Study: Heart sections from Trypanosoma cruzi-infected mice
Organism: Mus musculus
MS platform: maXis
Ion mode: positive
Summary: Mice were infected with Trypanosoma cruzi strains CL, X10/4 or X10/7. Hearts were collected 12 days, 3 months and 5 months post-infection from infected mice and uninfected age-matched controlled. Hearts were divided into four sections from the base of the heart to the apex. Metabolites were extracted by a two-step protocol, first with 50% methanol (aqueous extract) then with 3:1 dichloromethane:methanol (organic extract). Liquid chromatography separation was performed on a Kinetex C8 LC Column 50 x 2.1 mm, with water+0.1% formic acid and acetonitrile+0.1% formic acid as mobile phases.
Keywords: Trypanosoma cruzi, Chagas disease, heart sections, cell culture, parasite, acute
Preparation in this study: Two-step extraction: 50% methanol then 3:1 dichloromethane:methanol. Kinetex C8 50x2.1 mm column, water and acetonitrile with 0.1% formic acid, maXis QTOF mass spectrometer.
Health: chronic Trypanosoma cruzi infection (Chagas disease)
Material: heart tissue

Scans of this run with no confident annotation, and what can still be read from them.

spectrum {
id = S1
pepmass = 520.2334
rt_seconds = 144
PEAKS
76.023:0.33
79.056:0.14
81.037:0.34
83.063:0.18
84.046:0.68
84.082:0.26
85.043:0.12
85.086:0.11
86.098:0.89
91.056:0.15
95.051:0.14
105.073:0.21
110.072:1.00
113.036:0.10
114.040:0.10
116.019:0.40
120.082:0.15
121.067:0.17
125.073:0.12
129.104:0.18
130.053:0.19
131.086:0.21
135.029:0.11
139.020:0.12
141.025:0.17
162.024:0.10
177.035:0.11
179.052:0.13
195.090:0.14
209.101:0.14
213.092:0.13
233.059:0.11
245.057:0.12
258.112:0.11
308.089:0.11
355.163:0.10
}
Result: Ion formula probably C22H38N3O9S+. Another ion of the same compound would help confirm this. Confidence 0.55.
Fragment ions: 355.163 C18H27O5S+; 245.057 C12H9N2O4+; 209.101 C12H17OS+; 195.090 C7H15O6+; 162.024 C5H8NO3S+; 131.086 C10H11+; 130.053 C5H8NO3+; 129.104 C6H13N2O+; 125.073 C6H9N2O+; 121.067 C8H9O+; 120.082 C8H10N+; 116.019 C4H6NOS+; 113.036 C4H5N2O2+; 110.072 C5H8N3+; 105.073 C5H13S+; 95.051 C6H7O+; 91.056 C7H7+; 86.098 C5H12N+; 84.082 C5H10N+; 84.046 C4H6NO+; 79.056 C6H7+; 76.023 C2H6NS+

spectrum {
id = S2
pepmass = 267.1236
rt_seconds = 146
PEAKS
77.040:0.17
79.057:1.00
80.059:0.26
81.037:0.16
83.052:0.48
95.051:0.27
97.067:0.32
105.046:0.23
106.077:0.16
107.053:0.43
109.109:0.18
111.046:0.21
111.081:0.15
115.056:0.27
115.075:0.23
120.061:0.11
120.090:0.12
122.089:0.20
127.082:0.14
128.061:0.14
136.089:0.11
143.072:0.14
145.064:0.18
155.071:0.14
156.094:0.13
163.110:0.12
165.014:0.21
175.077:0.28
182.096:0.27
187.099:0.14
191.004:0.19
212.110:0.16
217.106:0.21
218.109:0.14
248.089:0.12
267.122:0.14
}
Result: Ion formula probably C14H19O5+. A better scan would help confirm this. Confidence 0.77.
Fragment ions: 187.099 C9H15O4+ (loss of C5H4O); 175.077 C11H11O2+ (loss of C3H8O3); 155.071 C8H11O3+; 143.072 C7H11O3+; 115.075 C6H11O2+; 115.056 C9H7+; 111.081 C7H11O+; 111.046 C6H7O2+; 97.067 C6H9O+; 95.051 C6H7O+; 83.052 C5H7O+; 79.057 C6H7+; 77.040 C6H5+
Chance of each structure for C14H18O5 [M+H]+: C=CC(=O)OC1CC(C=CCOC(C)=O)OC1C=C: 0.15; 1-[(2S)-2-hydroxyoxan-2-yl]non-3-en-5,7-diyne-1,2,3-triol, CC#CC#CC=C(O)C(O)C(O)C1(O)CCCCO1: 0.04; (1-acetyloxy-3,7-dimethyl-8-oxoocta-2,4,6-trienyl) acetate, CC(=O)OC(C=C(C)C=CC=C(C)C=O)OC(C)=O: 0.03; none of these: 0.78

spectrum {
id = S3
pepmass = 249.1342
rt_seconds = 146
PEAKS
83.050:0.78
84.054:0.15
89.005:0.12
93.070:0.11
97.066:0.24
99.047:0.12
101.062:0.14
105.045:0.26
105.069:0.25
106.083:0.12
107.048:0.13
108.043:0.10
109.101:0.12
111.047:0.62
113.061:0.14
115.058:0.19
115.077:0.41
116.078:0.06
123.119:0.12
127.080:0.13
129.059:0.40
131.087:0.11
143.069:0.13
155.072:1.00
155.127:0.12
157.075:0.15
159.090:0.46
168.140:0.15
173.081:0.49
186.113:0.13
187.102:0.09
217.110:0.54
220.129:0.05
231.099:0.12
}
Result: Ion formula probably C11H21O6+. A better scan would help confirm this. Confidence 0.79.
Fragment ions: 217.110 C10H17O5+ (loss of CH4O); 173.081 C8H13O4+ (loss of C3H8O2); 155.072 C8H11O3+ (loss of C3H10O3); 131.087 C10H11+; 123.119 C9H15+; 115.077 C6H11O2+; 113.061 C6H9O2+; 111.047 C6H7O2+; 109.101 C8H13+; 105.069 C8H9+; 101.062 C5H9O2+; 97.066 C6H9O+; 93.070 C7H9+; 83.050 C5H7O+
Chance of each structure for C11H20O6 [M+H]+: 6-O-[2-(2-hydroxyethoxy)ethyl] 1-O-methyl hexanedioate, COC(=O)CCCCC(=O)OCCOCCO (in silico): 0.07; CCOC1(C)OC2C(C)OC(OC)C(O)C2O1: 0.04; none of these: 0.89

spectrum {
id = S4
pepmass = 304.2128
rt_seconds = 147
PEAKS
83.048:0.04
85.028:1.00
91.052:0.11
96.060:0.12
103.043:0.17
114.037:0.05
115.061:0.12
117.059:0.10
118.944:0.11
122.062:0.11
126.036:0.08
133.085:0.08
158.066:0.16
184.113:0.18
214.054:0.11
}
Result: A weak lead: CAR 8:0;O, C15H29NO5, [M+H]+. A better scan would help confirm this. Confidence 0.66.
Fragment ions: 122.062 C7H8NO+; 85.028 C4H5O2+

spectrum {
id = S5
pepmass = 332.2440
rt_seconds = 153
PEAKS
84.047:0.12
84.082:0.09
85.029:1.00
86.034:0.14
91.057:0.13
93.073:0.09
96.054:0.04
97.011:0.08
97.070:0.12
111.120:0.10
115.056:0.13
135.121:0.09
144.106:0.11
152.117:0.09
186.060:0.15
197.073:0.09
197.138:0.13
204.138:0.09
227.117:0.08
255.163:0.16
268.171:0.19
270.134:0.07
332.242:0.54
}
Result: Low-mass fragments fit 111.120 C8H15+, 93.073 C7H9+, 84.082 C5H10N+, 84.047 C4H6NO+. No confident formula. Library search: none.

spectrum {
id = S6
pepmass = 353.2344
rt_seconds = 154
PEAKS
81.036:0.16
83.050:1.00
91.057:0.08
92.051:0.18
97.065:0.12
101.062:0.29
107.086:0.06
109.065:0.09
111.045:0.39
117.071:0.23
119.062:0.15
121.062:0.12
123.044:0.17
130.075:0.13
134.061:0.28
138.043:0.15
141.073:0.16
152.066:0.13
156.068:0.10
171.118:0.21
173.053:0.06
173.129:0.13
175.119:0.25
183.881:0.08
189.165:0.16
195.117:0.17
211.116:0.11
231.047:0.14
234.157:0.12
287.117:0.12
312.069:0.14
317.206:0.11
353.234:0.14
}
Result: Ion formula probably C20H33O5+. Confidence 0.55.
Fragment ions: 353.234 C20H33O5+ precursor; 189.165 C14H21+; 171.118 C13H15+; 141.073 C11H9+; 123.044 C7H7O2+; 117.071 C9H9+; 111.045 C6H7O2+; 109.065 C7H9O+; 107.086 C8H11+; 101.062 C5H9O2+; 97.065 C6H9O+; 83.050 C5H7O+; 81.036 C5H5O+

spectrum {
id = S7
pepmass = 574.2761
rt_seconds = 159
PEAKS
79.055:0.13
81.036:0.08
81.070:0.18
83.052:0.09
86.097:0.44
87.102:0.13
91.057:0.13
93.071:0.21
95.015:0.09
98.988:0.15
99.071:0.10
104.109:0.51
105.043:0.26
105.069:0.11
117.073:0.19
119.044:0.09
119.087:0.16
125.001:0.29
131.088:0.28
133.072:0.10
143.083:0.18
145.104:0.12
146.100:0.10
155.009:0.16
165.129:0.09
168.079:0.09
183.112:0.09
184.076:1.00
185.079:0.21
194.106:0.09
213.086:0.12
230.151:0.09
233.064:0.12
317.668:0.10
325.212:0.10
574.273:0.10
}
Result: Low-mass fragments fit 104.109 C5H14NO+, 93.071 C7H9+, 86.097 C5H12N+, 83.052 C5H7O+. No confident formula. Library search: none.

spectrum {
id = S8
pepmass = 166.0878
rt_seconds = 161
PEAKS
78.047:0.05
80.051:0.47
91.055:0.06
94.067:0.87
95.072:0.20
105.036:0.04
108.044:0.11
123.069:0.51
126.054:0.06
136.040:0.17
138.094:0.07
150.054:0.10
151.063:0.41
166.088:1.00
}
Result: C9H12NO2+; most likely C9H11NO2 as [M+H]+. No structure assigned. A better scan would help confirm this. Confidence 0.79.
Fragment ions: 166.088 C9H12NO2+ precursor; 138.094 C8H12NO+ (loss of CO); 136.040 C7H6NO2+ (loss of C2H6); 108.044 C6H6NO+ (loss of C3H6O); 105.036 C7H5O+ (loss of C2H7NO); 94.067 C6H8N+ (loss of C3H4O2); 91.055 C7H7+ (loss of C2H5NO2); 80.051 C5H6N+ (loss of C4H6O2)

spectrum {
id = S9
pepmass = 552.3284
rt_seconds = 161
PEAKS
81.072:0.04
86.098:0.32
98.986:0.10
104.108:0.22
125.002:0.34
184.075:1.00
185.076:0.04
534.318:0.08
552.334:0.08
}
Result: A weak lead: PC 18:1;O, C26H50NO9P, [M+H]+. Confidence 0.73.
Fragment ions: 552.334 C26H51NO9P+ precursor; 184.075 C5H15NO4P+; 125.002 C2H6O4P+; 104.108 C5H14NO+; 98.986 H4O4P+; 86.098 C5H12N+; 81.072 C6H9+

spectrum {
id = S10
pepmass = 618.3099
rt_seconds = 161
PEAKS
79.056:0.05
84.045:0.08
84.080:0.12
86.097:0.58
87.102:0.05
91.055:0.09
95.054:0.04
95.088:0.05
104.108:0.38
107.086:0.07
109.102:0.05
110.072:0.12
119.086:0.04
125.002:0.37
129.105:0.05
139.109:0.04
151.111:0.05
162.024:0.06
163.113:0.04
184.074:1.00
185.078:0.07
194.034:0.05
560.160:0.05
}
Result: Low-mass fragments fit 104.108 C5H14NO+, 95.088 C7H11+, 86.097 C5H12N+, 84.080 C5H10N+. No confident formula. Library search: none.

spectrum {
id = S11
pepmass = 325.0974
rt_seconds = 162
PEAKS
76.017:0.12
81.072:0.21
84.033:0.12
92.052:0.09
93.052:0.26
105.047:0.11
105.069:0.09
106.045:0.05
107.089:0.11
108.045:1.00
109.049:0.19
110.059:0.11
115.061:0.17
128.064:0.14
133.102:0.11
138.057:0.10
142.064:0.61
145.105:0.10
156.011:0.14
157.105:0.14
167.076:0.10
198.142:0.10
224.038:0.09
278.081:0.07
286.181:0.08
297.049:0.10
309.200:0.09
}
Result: C13H17N4O4S+; most likely C13H16N4O4S as [M+H]+. No structure assigned. A better scan would help confirm this. Confidence 0.89.
Fragment ions: 224.038 C10H10NO3S+; 138.057 C7H8NO2+; 133.102 C10H13+; 115.061 C6H11S+; 108.045 C6H6NO+; 105.069 C8H9+; 105.047 C6H5N2+; 81.072 C6H9+
Chance of each structure for C13H16N4O4S [M+H]+: CCOc1ncnc(NS(=O)(=O)c2ccc(N)cc2)c1OC: 0.07; CCOc1cc(NS(=O)(=O)c2ccc(N)cc2)nc(OC)n1 (in silico): 0.06; none of these: 0.87

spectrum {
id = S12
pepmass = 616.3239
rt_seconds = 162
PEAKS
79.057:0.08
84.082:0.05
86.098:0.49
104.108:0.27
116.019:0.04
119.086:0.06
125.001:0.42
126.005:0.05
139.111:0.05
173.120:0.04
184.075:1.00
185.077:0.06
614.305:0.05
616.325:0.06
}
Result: C30H51NO10P+; most likely C30H50NO10P as [M+H]+. No structure assigned. Confidence 0.70.
Fragment ions: 616.325 C30H51NO10P+ precursor; 184.075 C5H15NO4P+; 173.120 C9H17O3+; 139.111 C9H15O+; 125.001 C2H6O4P+; 119.086 C9H11+; 104.108 C5H14NO+; 86.098 C5H12N+; 84.082 C5H10N+
Chance of each structure for C30H50NO10P [M+H]+: CCCCCC(O)C=CC1C(=O)C=CC1CC=CCCCC(=O)OC(COC(C)=O)COP(=O)([O-])OCC[N+](C)(C)C: 0.06; CCCCCC(O)C=CC1C(=O)C=CC1CC=CCCCC(=O)OCC(COP(=O)([O-])OCC[N+](C)(C)C)OC(C)=O: 0.06; none of these: 0.88

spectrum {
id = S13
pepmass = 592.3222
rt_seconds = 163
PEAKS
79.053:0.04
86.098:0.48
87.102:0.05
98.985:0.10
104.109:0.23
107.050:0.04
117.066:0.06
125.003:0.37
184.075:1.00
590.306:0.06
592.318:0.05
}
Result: Tentatively 2-(prostaglandin H2)-glycero-3-phosphocholine, CCCCCC(O)C=CC1C2CC(OO2)C1CC=CCCCC(=O)OC(CO)COP(=O)([O-])OCC[N+](C)(C)C or a related isomer (C28H50NO10P, [M+H]+). Confidence 0.51.
Fragment ions: 184.075 C5H15NO4P+; 107.050 C7H7O+; 104.109 C5H14NO+; 98.985 H4O4P+; 86.098 C5H12N+; 79.053 C6H7+
Chance of each structure for C28H50NO10P [M+H]+: 2-(prostaglandin H2)-glycero-3-phosphocholine, CCCCCC(O)C=CC1C2CC(OO2)C1CC=CCCCC(=O)OC(CO)COP(=O)([O-])OCC[N+](C)(C)C: 0.16; 2-(prostaglandin E2)-glycero-3-phosphocholine, CCCCCC(O)C=CC1C(O)CC(=O)C1CC=CCCCC(=O)OC(CO)COP(=O)([O-])OCC[N+](C)(C)C: 0.12; none of these: 0.72

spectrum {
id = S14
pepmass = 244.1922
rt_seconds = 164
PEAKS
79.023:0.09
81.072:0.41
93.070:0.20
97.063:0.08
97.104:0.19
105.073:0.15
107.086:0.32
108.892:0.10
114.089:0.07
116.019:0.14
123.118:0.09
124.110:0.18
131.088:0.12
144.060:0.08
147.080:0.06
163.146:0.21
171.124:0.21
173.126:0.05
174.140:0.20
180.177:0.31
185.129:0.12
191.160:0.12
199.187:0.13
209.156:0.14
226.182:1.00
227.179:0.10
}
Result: Tentatively N-Undecanoylglycine, CCCCCCCCCCC(=O)NCC(=O)O or a related isomer (C13H25NO3, [M+H]+). Confidence 0.58.
Fragment ions: 226.182 C13H24NO2+ (loss of H2O); 209.156 C13H21O2+ (loss of H2O + NH3); 180.177 C12H22N+ (loss of CH2O2 + H2O); 131.088 C10H11+; 123.118 C9H15+; 107.086 C8H11+; 105.073 C8H9+; 97.104 C7H13+; 93.070 C7H9+; 81.072 C6H9+
Chance of each structure for C13H25NO3 [M+H]+: N-Undecanoylglycine, CCCCCCCCCCC(=O)NCC(=O)O: 0.45; none of these: 0.55

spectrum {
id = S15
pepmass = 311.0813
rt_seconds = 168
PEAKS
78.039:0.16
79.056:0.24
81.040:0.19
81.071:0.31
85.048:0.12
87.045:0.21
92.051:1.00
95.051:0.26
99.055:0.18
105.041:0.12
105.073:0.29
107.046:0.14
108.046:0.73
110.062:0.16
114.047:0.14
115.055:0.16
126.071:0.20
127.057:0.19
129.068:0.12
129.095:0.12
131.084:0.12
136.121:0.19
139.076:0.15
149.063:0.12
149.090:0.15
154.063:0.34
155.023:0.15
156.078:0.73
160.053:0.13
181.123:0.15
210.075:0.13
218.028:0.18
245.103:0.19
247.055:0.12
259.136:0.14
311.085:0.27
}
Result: Likely Sulfadimethoxine, COc1cc(NS(=O)(=O)c2ccc(N)cc2)nc(OC)n1 (C12H14N4O4S, [M+H]+). Likely class: Benzene and substituted derivatives. Confidence 0.78.
Fragment ions: 311.085 C12H15N4O4S+ precursor; 218.028 C11H8NO2S+ (loss of CH7N3O2); 160.053 C8H6N3O+; 156.078 C6H10N3O2+; 155.023 C4H3N4O3+; 154.063 C6H8N3O2+; 139.076 C8H11O2+; 131.084 C5H11N2O2+; 129.068 C5H9N2O2+; 127.057 C10H7+; 115.055 C9H7+; 110.062 C6H8NO+; 108.046 C6H6NO+; 107.046 C2H7N2O3+; 99.055 C4H7N2O+; 95.051 C6H7O+; 92.051 C6H6N+; 87.045 C4H7O2+; 81.071 C6H9+; 79.056 C6H7+; 78.039 C2H8NS+
Chance of each structure for C12H14N4O4S [M+H]+: Sulfadimethoxine, COc1cc(NS(=O)(=O)c2ccc(N)cc2)nc(OC)n1: 0.78; Sulfadoxine, COc1ncnc(NS(=O)(=O)c2ccc(N)cc2)c1OC: 0.09; sulphamoprine, COc1cc(OC)nc(NS(=O)(=O)c2ccc(N)cc2)n1: 0.05; none of these: 0.08

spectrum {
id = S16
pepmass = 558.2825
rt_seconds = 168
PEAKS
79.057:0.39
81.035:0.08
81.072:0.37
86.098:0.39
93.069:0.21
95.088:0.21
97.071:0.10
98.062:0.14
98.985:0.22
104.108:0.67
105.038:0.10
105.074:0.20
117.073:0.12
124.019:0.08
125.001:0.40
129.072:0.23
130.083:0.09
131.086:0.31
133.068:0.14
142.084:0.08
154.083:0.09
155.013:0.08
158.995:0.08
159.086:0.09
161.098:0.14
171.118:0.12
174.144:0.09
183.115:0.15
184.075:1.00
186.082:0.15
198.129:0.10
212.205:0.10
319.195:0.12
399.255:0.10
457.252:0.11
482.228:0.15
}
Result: Low-mass fragments fit 104.108 C5H14NO+, 95.088 C7H11+, 86.098 C5H12N+, 81.072 C6H9+, 79.057 C6H7+. No confident formula. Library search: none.
